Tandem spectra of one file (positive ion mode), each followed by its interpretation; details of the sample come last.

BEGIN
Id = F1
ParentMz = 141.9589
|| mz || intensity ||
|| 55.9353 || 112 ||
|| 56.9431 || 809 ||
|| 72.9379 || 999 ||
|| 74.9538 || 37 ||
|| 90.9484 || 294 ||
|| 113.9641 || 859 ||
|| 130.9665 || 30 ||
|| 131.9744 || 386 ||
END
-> Likely inorganic or metal-containing ion. Confidence 0.80. Retention 17.1 min.

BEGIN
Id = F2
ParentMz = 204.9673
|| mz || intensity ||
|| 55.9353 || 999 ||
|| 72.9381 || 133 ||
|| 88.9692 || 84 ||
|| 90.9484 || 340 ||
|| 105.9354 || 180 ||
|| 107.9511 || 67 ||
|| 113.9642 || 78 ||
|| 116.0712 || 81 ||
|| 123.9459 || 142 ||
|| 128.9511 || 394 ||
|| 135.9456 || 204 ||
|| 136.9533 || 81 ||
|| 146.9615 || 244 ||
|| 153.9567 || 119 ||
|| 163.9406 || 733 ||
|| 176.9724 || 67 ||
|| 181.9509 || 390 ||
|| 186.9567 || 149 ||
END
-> Likely inorganic or metal-containing ion. Confidence 0.80. Retention 17.1 min.

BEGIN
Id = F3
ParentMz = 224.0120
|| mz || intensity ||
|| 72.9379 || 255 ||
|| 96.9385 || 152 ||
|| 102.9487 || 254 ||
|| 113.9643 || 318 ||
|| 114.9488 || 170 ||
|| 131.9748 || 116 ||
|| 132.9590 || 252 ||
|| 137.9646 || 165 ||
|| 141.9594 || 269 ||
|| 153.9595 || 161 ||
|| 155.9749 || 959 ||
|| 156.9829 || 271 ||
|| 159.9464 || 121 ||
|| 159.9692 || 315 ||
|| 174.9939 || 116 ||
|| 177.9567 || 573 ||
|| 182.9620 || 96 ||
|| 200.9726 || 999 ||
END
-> Likely inorganic or metal-containing ion. Confidence 0.80. Retention 17.1 min.

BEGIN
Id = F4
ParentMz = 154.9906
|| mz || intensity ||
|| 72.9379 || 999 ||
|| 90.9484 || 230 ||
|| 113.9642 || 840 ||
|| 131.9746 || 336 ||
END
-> Likely inorganic or metal-containing ion. Confidence 0.80. Retention 17.1 min.

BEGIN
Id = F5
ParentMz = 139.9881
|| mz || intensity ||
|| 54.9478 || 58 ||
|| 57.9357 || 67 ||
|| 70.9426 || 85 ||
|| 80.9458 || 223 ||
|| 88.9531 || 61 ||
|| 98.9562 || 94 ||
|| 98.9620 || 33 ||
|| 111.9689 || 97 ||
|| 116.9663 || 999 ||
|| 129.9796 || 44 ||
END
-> Likely inorganic or metal-containing ion. Confidence 0.80. Retention 17.1 min.

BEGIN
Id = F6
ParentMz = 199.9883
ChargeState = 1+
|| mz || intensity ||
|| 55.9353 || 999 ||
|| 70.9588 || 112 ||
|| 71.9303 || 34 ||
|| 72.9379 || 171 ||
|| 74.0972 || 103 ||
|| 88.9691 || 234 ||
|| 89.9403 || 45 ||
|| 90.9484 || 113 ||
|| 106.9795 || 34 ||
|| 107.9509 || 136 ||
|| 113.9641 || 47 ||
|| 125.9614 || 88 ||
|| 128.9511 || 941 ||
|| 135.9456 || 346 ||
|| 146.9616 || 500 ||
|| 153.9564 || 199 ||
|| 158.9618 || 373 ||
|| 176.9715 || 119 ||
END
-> Likely inorganic or metal-containing ion. Confidence 0.80. Retention 17.1 min.

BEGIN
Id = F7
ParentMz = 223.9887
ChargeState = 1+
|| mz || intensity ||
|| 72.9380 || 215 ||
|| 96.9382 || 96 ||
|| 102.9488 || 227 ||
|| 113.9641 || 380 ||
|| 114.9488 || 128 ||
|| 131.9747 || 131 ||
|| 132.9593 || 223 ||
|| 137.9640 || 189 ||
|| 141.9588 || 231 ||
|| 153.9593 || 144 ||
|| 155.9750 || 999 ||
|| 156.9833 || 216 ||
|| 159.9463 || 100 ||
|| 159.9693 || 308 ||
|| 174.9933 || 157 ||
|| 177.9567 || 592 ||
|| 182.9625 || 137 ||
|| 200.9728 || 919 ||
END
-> Likely inorganic or metal-containing ion. Confidence 0.80. Retention 17.1 min.

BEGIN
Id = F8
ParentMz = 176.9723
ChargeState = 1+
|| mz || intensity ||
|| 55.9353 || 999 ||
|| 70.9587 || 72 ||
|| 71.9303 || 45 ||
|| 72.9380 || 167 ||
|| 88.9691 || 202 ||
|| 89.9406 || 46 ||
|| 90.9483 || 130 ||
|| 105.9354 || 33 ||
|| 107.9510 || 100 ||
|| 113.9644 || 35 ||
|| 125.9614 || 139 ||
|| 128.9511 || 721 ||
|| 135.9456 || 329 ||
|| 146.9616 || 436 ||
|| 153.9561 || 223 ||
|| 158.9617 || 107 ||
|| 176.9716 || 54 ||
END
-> Likely inorganic or metal-containing ion. Confidence 0.80. Retention 17.1 min.

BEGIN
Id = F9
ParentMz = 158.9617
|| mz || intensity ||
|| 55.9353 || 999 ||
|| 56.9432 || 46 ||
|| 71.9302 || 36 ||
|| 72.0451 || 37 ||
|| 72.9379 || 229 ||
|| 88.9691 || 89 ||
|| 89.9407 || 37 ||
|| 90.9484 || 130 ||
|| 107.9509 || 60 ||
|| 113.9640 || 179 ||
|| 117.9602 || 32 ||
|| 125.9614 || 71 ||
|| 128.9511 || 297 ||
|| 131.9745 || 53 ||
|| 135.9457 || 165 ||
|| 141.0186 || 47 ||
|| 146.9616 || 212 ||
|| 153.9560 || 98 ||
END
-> Likely inorganic or metal-containing ion. Confidence 0.80. Retention 17.1 min.

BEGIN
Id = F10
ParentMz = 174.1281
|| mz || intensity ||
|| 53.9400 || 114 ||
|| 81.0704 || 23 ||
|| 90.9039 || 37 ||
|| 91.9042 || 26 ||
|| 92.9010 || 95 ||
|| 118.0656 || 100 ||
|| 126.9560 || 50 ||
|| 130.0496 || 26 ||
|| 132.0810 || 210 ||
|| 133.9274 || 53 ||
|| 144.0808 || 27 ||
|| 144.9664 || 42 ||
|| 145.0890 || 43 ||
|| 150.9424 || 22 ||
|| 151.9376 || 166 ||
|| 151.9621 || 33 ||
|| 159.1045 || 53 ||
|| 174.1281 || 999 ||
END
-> Ion formula C12H16N+; adduct and structure open. Retention 17.1 min.

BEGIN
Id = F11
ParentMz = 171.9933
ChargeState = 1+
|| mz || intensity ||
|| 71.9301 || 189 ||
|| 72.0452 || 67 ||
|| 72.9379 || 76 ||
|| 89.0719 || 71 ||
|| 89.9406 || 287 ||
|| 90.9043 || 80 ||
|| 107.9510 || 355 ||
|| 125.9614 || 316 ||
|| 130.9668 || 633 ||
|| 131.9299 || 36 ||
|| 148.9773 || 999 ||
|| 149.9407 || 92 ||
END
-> Likely inorganic or metal-containing ion. Confidence 0.80. Retention 17.1 min.

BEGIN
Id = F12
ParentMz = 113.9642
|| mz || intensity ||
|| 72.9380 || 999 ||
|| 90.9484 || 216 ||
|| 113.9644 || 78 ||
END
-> Probably not a sample metabolite as such: iron adduct ion, FeC2H4NO+. This scan alone may not settle the call. Confidence 0.94. Retention 17.1 min.

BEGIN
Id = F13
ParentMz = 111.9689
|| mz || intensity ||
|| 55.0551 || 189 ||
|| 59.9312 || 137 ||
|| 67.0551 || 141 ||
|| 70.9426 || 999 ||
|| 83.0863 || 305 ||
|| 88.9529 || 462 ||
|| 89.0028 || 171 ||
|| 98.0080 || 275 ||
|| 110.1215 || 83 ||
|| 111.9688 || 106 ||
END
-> No confident match or formula. Retention 17.1 min.

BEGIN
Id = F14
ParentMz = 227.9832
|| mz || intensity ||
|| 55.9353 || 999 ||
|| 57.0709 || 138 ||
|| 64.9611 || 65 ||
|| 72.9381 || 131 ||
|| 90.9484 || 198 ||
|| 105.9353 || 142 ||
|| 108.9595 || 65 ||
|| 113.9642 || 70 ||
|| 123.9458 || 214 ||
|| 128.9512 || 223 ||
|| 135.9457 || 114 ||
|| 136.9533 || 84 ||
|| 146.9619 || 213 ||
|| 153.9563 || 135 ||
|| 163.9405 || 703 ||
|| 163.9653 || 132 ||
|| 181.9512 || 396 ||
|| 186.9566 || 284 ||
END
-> Likely inorganic or metal-containing ion. Confidence 0.80. Retention 17.1 min.

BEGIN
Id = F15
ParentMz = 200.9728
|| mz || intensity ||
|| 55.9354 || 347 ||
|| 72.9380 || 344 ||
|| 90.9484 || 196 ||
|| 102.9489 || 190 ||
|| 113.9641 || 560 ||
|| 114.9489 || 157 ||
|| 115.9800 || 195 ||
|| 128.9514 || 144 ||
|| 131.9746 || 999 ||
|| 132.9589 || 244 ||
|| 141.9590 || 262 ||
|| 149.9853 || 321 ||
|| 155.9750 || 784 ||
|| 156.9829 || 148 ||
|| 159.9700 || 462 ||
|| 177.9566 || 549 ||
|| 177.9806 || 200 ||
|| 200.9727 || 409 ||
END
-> Likely inorganic or metal-containing ion. Confidence 0.80. Retention 17.1 min.

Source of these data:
Mass spectrometer: Q Exactive
Preparation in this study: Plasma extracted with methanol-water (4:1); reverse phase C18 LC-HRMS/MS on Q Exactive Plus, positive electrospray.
Sample: method: C18 positive, Q Exactive Plus; run type: pooled QC
Project: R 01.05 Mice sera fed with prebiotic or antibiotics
Keywords: C57Bl/6, Mice, plasma
Accession: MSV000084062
